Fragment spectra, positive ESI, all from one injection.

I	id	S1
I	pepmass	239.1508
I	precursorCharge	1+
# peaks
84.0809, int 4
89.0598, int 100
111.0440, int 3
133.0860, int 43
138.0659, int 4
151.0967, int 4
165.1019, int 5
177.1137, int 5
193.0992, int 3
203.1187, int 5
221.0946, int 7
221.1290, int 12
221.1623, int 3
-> Small ions: 133.0860 C6H13O3+, 89.0598 C4H9O2+. No formula scored well. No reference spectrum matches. RT = 0.7 min

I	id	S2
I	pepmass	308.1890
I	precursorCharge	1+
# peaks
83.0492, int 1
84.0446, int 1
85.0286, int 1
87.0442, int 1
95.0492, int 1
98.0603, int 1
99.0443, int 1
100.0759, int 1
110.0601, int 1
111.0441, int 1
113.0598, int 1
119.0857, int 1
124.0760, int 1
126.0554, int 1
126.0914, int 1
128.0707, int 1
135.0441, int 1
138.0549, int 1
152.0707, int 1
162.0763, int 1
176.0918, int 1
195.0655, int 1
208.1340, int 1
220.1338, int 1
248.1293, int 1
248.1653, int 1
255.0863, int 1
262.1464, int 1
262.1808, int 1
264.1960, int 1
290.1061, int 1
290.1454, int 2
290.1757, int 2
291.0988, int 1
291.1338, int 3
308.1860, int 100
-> Precursor loses C2H6O to 262.1464. Small ions: 119.0857 C9H11+, 100.0759 C5H10NO+, 99.0443 C5H7O2+, 98.0603 C5H8NO+, 95.0492 C6H7O+, 87.0442 C4H7O2+, 85.0286 C4H5O2+, 84.0446 C4H6NO+, 83.0492 C5H7O+. No formula scored well. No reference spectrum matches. RT = 0.7 min

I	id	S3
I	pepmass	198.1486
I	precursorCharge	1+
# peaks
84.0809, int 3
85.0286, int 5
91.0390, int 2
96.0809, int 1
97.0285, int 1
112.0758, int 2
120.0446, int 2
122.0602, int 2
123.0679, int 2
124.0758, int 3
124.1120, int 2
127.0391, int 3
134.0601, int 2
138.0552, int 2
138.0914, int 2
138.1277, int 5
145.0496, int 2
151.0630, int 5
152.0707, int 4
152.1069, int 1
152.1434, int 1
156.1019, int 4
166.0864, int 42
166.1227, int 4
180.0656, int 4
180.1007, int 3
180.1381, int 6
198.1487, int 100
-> Ion formula C11H20NO2+; adduct and structure open. RT = 0.7 min

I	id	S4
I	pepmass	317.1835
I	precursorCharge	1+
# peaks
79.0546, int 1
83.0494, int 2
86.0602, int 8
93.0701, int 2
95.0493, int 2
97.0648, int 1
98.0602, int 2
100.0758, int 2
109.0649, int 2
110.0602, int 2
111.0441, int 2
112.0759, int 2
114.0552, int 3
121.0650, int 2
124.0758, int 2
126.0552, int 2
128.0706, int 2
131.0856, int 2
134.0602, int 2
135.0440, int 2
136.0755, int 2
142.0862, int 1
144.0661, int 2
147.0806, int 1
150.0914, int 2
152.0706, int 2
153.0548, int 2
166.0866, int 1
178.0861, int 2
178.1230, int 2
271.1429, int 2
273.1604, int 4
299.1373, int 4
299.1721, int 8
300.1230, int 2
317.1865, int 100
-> Precursor loses H2O to 299.1721, C2H6O to 271.1429. Small ions: 153.0548 C8H9O3+, 150.0914 C9H12NO+, 144.0661 C6H10NO3+, 142.0862 C7H12NO2+, 131.0856 C10H11+, 128.0706 C6H10NO2+, 126.0552 C6H8NO2+, 124.0758 C7H10NO+, 121.0650 C8H9O+, 114.0552 C5H8NO2+, 112.0759 C6H10NO+, 111.0441 C6H7O2+, 110.0602 C6H8NO+, 109.0649 C7H9O+, 100.0758 C5H10NO+, 98.0602 C5H8NO+, 97.0648 C6H9O+, 95.0493 C6H7O+, 93.0701 C7H9+, 86.0602 C4H8NO+, 83.0494 C5H7O+, 79.0546 C6H7+. No formula scored well. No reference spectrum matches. RT = 0.7 min

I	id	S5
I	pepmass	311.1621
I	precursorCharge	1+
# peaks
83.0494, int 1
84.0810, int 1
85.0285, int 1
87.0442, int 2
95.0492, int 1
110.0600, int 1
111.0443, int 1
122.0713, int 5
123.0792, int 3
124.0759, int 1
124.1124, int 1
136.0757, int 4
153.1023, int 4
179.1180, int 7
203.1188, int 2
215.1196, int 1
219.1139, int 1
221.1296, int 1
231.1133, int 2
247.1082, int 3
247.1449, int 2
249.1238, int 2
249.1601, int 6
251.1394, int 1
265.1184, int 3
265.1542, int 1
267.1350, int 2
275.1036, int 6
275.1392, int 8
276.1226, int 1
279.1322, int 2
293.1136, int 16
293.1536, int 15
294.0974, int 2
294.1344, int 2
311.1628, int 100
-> Small ions: 153.1023 C8H13N2O+, 136.0757 C8H10NO+, 124.1124 C8H14N+, 124.0759 C7H10NO+, 122.0713 C6H8N3+, 111.0443 C6H7O2+, 110.0600 C6H8NO+, 95.0492 C6H7O+, 87.0442 C4H7O2+, 85.0285 C4H5O2+, 84.0810 C5H10N+, 83.0494 C5H7O+. No formula scored well. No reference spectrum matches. RT = 0.7 min

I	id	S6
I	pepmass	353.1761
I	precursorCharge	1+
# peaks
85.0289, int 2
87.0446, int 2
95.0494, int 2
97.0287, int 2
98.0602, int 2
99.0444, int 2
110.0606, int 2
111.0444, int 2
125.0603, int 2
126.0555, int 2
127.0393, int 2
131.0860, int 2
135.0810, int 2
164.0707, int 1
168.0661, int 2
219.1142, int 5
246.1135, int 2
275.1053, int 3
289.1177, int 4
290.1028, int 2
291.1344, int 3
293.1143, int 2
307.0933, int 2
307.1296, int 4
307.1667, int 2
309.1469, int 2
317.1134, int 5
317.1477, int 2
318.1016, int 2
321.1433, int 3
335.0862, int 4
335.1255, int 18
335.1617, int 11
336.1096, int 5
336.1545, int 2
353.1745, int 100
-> Small ions: 135.0810 C9H11O+, 131.0860 C10H11+, 127.0393 C6H7O3+, 126.0555 C6H8NO2+, 125.0603 C7H9O2+, 111.0444 C6H7O2+, 110.0606 C6H8NO+, 99.0444 C5H7O2+, 98.0602 C5H8NO+, 97.0287 C5H5O2+, 95.0494 C6H7O+, 87.0446 C4H7O2+, 85.0289 C4H5O2+. No formula scored well. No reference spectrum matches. RT = 0.8 min

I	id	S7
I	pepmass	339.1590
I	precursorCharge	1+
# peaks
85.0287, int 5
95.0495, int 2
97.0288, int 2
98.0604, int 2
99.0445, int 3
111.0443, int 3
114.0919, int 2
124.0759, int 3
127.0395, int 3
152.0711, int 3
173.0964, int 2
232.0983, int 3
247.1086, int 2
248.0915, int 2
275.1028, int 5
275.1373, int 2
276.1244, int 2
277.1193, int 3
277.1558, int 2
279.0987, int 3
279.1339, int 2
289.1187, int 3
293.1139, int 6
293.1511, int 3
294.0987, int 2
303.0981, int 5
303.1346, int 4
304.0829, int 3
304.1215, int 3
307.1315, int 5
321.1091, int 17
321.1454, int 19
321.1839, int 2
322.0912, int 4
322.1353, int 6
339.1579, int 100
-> Probably not a sample metabolite as such: calcium adduct ion, CaC15H27N2O4+. Estimated probability 0.53. RT = 0.7 min

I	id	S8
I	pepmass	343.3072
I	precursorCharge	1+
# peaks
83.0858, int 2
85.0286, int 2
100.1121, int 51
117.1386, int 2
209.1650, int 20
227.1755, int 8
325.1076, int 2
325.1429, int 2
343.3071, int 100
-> Tentatively N,N'-bis(6-aminohexyl)hexanediamide, NCCCCCCNC(=O)CCCCC(=O)NCCCCCCN or a related isomer (C18H38N4O2, [M+H]+). Estimated probability 0.51. RT = 0.7 min.
Assigned peaks: 100.1121: C6H14N+; 227.1755: C12H23N2O2+; 343.3071: C18H39N4O2+ precursor
Possible structures for C18H38N4O2 [M+H]+ (probability): N,N'-bis(6-aminohexyl)hexanediamide, NCCCCCCNC(=O)CCCCC(=O)NCCCCCCN (0.34); not listed (0.66)

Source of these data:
Source given for the study: environmental samples
Mass spectrometer: Q Exactive
Study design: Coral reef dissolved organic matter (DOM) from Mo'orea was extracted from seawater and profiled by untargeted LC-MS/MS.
Setting: coral reef, Mo'orea
Method: Q Exactive LC-MS/MS, PPL extract
Material: seawater DOM (PPL extract)
Dataset: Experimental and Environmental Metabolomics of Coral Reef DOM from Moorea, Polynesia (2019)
